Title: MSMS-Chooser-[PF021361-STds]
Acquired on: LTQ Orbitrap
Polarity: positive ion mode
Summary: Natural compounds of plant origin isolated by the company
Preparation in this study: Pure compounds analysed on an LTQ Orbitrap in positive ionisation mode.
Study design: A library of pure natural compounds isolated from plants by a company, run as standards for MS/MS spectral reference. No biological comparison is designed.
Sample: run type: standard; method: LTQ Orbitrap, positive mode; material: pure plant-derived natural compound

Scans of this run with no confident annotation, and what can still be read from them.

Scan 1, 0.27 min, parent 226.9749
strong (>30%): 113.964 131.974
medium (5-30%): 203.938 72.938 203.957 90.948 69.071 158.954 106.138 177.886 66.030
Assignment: Likely inorganic or metal-containing ion. Confidence 0.80.

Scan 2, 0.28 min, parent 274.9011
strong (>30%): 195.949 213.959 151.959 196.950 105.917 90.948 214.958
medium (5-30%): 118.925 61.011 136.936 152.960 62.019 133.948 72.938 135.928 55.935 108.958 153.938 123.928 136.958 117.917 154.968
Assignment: Likely inorganic or metal-containing ion. Confidence 0.80.

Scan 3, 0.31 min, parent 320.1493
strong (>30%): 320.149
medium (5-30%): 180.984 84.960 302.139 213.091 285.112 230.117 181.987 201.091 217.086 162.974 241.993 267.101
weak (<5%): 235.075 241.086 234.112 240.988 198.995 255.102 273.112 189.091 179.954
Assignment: Losses from the precursor: H2O to 302.139, H2O + NH3 to 285.112. Formula: undetermined. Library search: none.

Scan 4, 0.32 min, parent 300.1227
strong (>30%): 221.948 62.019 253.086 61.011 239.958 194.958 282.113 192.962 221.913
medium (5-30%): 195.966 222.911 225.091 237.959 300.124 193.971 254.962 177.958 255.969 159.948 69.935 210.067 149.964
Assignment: Likely metal adduct ion. Confidence 0.54.

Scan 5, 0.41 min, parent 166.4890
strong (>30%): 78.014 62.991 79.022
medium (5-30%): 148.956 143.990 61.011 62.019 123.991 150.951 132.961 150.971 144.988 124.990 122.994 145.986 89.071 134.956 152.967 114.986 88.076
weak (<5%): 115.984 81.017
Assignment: Formula: undetermined. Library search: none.

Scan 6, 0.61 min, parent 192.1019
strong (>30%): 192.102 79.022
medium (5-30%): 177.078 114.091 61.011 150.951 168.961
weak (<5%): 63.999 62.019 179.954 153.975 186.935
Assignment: Tentative composition C11H14NO2+.

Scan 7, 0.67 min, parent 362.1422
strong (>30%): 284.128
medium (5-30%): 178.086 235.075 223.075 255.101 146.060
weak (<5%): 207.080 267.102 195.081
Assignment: Peaks explained: 284.128 C17H18NO3+, 255.101 C16H15O3+, 235.075 C16H11O2+, 223.075 C15H11O2+, 178.086 C10H12NO2+, 146.060 C9H8NO+. C19H24NO4S+; most likely C19H23NO4S as [M+H]+. No structure assigned. Confidence 0.73.

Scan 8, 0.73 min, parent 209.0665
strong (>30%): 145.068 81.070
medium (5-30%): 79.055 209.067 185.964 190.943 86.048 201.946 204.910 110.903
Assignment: Main product ions: 145.068 C7H13OS+, 81.070 C6H9+. C8H17O2S2+; most likely C8H16O2S2 as [M+H]+. No structure assigned. Confidence 0.72.
